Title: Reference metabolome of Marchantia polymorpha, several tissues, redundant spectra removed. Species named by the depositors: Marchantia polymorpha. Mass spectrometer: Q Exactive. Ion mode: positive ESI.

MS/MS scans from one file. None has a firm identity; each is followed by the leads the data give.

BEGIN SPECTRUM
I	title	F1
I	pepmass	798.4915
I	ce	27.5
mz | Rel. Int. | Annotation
236.1509 | 6 | C10H22NO5+
184.0732 | 100 | C5H15NO4P+
124.9999 | 21 | C2H6O4P+
86.0970 | 48 | C5H12N+
71.0737 | 4 | 
60.0816 | 12 | C3H10N+
END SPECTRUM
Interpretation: Best ion formula, uncertain: C42H73NO11P+. Likely class: Glycerophospholipids.

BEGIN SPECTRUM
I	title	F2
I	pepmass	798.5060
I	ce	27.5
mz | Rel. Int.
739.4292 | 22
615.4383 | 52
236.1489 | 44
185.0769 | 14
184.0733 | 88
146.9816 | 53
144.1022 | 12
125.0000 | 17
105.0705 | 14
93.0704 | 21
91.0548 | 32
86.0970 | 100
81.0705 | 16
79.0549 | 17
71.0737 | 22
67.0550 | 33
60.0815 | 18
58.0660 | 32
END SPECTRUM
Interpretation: By mass alone: 144.1022 C7H14NO2+, 105.0705 C8H9+, 93.0704 C7H9+, 91.0548 C7H7+, 86.0970 C5H12N+, 81.0705 C6H9+, 79.0549 C6H7+. No confident formula. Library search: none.

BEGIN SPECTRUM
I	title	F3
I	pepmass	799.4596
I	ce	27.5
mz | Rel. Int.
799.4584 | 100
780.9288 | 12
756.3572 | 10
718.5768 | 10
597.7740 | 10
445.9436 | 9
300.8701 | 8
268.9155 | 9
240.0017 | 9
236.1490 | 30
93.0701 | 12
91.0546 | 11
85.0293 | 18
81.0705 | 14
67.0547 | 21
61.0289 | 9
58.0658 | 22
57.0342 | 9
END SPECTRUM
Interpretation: By mass alone: 93.0701 C7H9+, 91.0546 C7H7+, 81.0705 C6H9+, 67.0547 C5H7+, 61.0289 C2H5O2+. No confident formula. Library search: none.

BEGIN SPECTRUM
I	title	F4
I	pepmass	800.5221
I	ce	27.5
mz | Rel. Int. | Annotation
184.0733 | 100 | 
124.9999 | 26 | 
86.0970 | 45 | C5H12N+
71.0736 | 5 | 
60.0815 | 10 | C3H10N+
END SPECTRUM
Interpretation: Best ion formula, uncertain: C44H76NNaO8P+. Likely class: Glycerophospholipids.

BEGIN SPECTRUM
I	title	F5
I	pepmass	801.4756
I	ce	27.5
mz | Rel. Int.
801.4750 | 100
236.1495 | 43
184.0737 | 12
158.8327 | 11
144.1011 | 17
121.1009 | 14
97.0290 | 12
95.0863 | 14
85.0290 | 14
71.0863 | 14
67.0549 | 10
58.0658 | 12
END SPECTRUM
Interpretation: By mass alone: 97.0290 C5H5O2+, 95.0863 C7H11+, 85.0290 C4H5O2+. No confident formula. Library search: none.

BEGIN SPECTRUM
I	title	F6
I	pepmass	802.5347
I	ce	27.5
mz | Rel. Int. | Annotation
802.5414 | 31 | precursor
743.4637 | 34 | C41H69NaO8P+ (C3H9N lost)
722.1173 | 9 | 
619.4704 | 54 | 
526.5181 | 9 | 
201.8337 | 7 | 
184.0744 | 20 | 
184.0586 | 8 | C6H11NNaO4+
146.9817 | 46 | C2H5NaO4P+
95.0863 | 11 | C7H11+
93.0703 | 9 | C7H9+
91.0549 | 9 | C7H7+
86.0971 | 100 | C5H12N+
81.0706 | 12 | C6H9+
71.0863 | 13 | C5H11+
71.0738 | 22 | 
67.0550 | 17 | C5H7+
57.0708 | 16 | C4H9+
END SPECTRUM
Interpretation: Composition C44H78NNaO8P+; not identified further. Likely class: Glycerophospholipids.

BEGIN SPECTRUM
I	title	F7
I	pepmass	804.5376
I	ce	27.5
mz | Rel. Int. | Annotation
804.5349 | 38 | precursor
745.4619 | 24 | 
717.4700 | 100 | C38H70O10P+ (C4H9NO lost)
603.1071 | 9 | 
321.8712 | 8 | 
255.7490 | 8 | 
184.0735 | 42 | C5H15NO4P+
125.0002 | 10 | C2H6O4P+
89.0606 | 10 | 
86.0969 | 28 | C5H12N+
60.0817 | 7 | C3H10N+
END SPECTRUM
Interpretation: C42H79NO11P+; most likely C42H78NO11P as [M+H]+. No structure assigned. Likely class: Glycerophospholipids.
Ranked candidates for C42H78NO11P [M+H]+: 0.08 CCCCC=CCCCCCCCC(=O)OC(COC(=O)CCCCCCC1C(O)CC(O)C1C=CC(O)CCCCC)COP(=O)([O-])OCC[N+](C)(C)C; 0.03 CCCCCCCCCCCCCCCC(=O)OC(COC(=O)CC=CCC1C(O)CC(O)C1C=CC(O)CCCCC)COP(=O)([O-])OCC[N+](C)(C)C; 0.89 not listed

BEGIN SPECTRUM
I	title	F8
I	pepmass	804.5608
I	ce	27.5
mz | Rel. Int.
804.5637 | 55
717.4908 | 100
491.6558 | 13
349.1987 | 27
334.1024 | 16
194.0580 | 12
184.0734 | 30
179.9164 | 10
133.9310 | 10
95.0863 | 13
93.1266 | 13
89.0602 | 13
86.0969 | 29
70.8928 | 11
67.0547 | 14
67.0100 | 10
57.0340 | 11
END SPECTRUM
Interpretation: By mass alone: 95.0863 C7H11+, 89.0602 C4H9O2+, 86.0969 C5H12N+, 67.0547 C5H7+, 57.0340 C3H5O+. No confident formula. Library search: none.

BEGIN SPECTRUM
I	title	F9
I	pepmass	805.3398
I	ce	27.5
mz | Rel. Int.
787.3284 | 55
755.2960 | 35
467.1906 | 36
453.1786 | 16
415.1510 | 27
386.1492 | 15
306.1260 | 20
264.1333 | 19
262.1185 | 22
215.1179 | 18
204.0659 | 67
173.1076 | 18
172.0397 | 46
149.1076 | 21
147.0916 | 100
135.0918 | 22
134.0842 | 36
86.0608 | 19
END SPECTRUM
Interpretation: By mass alone: 173.1076 C11H13N2+, 149.1076 C9H13N2+, 147.0916 C9H11N2+, 135.0918 C8H11N2+, 86.0608 C4H8NO+. No confident formula. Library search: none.

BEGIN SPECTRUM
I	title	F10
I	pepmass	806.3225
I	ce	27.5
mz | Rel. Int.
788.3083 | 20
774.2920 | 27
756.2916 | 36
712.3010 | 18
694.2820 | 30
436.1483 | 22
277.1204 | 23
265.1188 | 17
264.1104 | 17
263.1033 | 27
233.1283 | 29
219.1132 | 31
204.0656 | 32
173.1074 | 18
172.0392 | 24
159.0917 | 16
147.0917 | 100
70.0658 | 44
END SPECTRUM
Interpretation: By mass alone: 173.1074 C11H13N2+, 159.0917 C10H11N2+, 147.0917 C9H11N2+, 70.0658 C4H8N+. No confident formula. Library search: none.

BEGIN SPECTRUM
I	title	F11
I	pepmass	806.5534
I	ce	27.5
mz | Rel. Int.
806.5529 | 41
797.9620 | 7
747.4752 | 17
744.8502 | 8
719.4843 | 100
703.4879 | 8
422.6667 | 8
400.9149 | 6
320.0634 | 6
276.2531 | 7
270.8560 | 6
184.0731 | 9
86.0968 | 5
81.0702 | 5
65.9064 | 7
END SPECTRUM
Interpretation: By mass alone: 86.0968 C5H12N+, 81.0702 C6H9+. No confident formula. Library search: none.

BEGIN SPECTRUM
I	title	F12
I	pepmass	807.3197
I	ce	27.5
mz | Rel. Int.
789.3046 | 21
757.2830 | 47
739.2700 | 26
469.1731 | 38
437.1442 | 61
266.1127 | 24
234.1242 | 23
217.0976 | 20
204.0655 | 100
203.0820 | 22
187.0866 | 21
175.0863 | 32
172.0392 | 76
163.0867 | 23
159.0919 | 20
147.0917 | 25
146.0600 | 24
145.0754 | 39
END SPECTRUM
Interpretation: By mass alone: 159.0919 C10H11N2+, 147.0917 C9H11N2+, 146.0600 C9H8NO+. No confident formula. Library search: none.

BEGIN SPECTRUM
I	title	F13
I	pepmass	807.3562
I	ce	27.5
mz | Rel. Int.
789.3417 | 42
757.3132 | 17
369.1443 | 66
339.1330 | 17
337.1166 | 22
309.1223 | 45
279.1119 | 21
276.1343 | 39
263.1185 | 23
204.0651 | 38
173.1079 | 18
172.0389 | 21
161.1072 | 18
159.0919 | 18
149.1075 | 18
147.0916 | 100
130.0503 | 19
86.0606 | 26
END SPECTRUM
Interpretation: By mass alone: 173.1079 C11H13N2+, 159.0919 C10H11N2+, 149.1075 C9H13N2+, 147.0916 C9H11N2+, 130.0503 C5H8NO3+, 86.0606 C4H8NO+. No confident formula. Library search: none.

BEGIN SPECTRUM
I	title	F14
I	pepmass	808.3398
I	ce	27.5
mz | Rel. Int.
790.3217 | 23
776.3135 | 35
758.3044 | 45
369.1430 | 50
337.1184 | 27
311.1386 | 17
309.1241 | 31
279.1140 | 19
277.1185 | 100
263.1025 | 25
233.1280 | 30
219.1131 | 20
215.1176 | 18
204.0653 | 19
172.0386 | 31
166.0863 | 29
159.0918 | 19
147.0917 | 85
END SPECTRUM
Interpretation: By mass alone: 159.0918 C10H11N2+, 147.0917 C9H11N2+. No confident formula. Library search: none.

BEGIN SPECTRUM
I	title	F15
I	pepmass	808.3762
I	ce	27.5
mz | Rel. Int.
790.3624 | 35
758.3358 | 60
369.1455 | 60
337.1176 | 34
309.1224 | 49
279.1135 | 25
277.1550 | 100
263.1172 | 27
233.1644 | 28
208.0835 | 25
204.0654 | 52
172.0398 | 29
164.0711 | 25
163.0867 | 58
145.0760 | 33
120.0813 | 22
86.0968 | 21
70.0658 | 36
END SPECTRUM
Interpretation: By mass alone: 145.0760 C9H9N2+, 120.0813 C8H10N+, 86.0968 C5H12N+, 70.0658 C4H8N+. No confident formula. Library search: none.

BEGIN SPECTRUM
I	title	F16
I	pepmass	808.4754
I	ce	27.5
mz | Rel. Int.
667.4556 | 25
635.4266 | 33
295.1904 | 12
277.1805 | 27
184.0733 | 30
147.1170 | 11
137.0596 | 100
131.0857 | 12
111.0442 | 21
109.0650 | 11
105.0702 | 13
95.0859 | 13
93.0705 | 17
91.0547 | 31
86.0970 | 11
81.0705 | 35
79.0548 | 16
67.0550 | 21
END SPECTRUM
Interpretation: By mass alone: 147.1170 C11H15+, 131.0857 C10H11+, 111.0442 C6H7O2+, 109.0650 C7H9O+, 105.0702 C8H9+, 95.0859 C7H11+, 93.0705 C7H9+, 91.0547 C7H7+, 86.0970 C5H12N+, 81.0705 C6H9+, 79.0548 C6H7+. No confident formula. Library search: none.

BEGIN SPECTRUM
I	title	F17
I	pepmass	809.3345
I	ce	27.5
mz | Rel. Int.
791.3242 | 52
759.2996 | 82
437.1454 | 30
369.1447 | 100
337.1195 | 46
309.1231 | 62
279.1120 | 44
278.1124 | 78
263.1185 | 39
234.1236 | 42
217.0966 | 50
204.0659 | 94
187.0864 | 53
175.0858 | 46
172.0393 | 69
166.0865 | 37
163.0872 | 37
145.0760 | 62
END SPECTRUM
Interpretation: By mass alone: 145.0760 C9H9N2+. No confident formula. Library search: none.

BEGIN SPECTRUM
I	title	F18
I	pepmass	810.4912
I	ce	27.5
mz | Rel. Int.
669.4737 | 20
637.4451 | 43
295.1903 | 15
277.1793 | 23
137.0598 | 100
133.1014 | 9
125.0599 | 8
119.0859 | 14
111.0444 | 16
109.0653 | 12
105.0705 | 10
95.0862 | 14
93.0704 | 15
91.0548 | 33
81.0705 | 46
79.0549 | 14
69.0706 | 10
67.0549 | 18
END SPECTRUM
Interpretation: Mass differences fit C2H8NO4P to 669.4737. By mass alone: 133.1014 C10H13+, 125.0599 C7H9O2+, 119.0859 C9H11+, 111.0444 C6H7O2+, 109.0653 C7H9O+, 105.0705 C8H9+, 95.0862 C7H11+, 93.0704 C7H9+, 91.0548 C7H7+, 81.0705 C6H9+, 79.0549 C6H7+, 69.0706 C5H9+, 67.0549 C5H7+. No confident formula. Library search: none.

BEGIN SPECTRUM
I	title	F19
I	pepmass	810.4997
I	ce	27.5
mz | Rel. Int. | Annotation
335.2582 | 58 | C21H35O3+
286.1736 | 24 | 
279.1609 | 29 | 
261.1462 | 34 | 
205.1218 | 27 | 
184.0732 | 27 | C9H12O4+•
177.0906 | 26 | C11H13O2+
107.0861 | 46 | C8H11+
97.0651 | 44 | C6H9O+
95.0861 | 50 | C7H11+
93.0704 | 60 | C7H9+
91.0547 | 58 | C7H7+
81.0704 | 100 | C6H9+
81.0340 | 26 | C5H5O+
79.0549 | 62 | C6H7+
69.0706 | 45 | C5H9+
67.0549 | 65 | C5H7+
57.0343 | 31 | C3H5O+
END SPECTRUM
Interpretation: Best ion formula, uncertain: C43H72NO13+.

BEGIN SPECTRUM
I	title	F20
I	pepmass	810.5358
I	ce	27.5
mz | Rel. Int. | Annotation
581.4197 | 46 | 
381.2617 | 20 | 
307.2260 | 100 | 
133.1016 | 20 | C10H13+
119.0860 | 28 | C9H11+
117.0702 | 16 | C9H9+
109.0655 | 26 | C7H9O+
105.0705 | 34 | C8H9+
95.0860 | 30 | C7H11+
95.0495 | 15 | C6H7O+
93.0703 | 66 | C7H9+
91.0548 | 36 | C7H7+
83.0862 | 16 | C6H11+
81.0705 | 77 | C6H9+
79.0548 | 48 | C6H7+
69.0706 | 21 | C5H9+
67.0549 | 75 | C5H7+
57.0343 | 16 | C3H5O+
END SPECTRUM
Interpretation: Best ion formula, uncertain: C44H76NO12+.

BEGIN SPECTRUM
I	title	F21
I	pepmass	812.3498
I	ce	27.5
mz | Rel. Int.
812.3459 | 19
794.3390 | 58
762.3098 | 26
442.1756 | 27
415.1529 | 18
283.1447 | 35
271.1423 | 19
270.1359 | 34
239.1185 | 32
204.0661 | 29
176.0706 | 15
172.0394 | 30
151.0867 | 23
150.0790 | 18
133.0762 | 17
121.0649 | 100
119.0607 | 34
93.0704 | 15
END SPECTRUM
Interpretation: By mass alone: 151.0867 C8H11N2O+, 133.0762 C8H9N2+, 121.0649 C8H9O+, 119.0607 C7H7N2+, 93.0704 C7H9+. No confident formula. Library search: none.

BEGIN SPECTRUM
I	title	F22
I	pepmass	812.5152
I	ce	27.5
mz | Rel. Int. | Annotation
615.4266 | 20 | C37H59O7+
597.4157 | 22 | 
307.2260 | 71 | 
291.1949 | 36 | 
121.1013 | 35 | C9H13+
119.0858 | 35 | C9H11+
109.1015 | 25 | C8H13+
107.0859 | 34 | C8H11+
105.0700 | 30 | C8H9+
95.0860 | 46 | C7H11+
95.0495 | 20 | C6H7O+
93.0704 | 73 | C7H9+
91.0547 | 40 | C7H7+
83.0861 | 22 | C6H11+
81.0704 | 100 | C6H9+
79.0548 | 55 | C6H7+
69.0705 | 25 | C5H9+
67.0549 | 71 | C5H7+
END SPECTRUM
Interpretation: Best ion formula, uncertain: C43H74NO13+.

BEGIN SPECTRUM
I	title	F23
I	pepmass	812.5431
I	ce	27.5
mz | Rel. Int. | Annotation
602.9822 | 4 | 
184.0734 | 100 | C5H15NO4P+
124.9997 | 20 | C2H6O4P+
104.1075 | 4 | C5H14NO+
86.0969 | 45 | C5H12N+
60.0815 | 9 | C3H10N+
END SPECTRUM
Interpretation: C44H79NO10P+; most likely C44H78NO10P as [M+H]+. No structure assigned. Likely class: Glycerophospholipids.

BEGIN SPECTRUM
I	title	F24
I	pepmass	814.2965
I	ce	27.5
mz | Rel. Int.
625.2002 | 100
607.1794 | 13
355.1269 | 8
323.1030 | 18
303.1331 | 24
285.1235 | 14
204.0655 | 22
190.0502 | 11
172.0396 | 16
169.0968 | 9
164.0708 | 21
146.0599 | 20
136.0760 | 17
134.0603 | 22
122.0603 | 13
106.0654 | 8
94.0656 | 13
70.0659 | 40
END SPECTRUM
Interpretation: By mass alone: 146.0599 C9H8NO+, 136.0760 C8H10NO+, 122.0603 C7H8NO+, 106.0654 C7H8N+, 94.0656 C6H8N+. No confident formula. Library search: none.

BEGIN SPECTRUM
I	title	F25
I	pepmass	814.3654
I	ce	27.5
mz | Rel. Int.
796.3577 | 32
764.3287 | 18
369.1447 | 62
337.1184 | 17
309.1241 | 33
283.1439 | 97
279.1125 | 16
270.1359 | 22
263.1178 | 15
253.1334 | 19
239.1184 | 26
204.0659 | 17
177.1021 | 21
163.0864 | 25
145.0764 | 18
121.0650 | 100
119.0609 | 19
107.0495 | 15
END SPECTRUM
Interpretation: Mass differences fit H2O to 796.3577. By mass alone: 145.0764 C9H9N2+, 121.0650 C8H9O+, 119.0609 C7H7N2+, 107.0495 C7H7O+. No confident formula. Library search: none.
